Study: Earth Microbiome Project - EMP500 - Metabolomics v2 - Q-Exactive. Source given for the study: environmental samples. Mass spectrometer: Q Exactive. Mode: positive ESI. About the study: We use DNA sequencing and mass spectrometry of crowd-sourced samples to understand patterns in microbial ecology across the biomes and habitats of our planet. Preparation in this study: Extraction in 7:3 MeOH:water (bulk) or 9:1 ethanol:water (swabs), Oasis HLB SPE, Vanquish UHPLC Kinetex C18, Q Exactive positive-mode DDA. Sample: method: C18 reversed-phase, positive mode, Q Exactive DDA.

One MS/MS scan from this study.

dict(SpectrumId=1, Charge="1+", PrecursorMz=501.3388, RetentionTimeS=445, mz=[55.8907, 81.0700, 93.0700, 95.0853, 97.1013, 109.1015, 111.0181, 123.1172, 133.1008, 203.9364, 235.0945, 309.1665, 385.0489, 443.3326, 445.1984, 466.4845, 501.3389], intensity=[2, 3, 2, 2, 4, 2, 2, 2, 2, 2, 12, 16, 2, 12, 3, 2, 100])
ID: Composition C25H50NaO8+; not identified further. A better scan would help confirm this. Confidence 0.96.
Peak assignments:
501.3389 = C25H50NaO8+ precursor
443.3326 = C23H48NaO6+
133.1008 = C10H13+
123.1172 = C9H15+
109.1015 = C8H13+
97.1013 = C7H13+
95.0853 = C7H11+
93.0700 = C7H9+
81.0700 = C6H9+
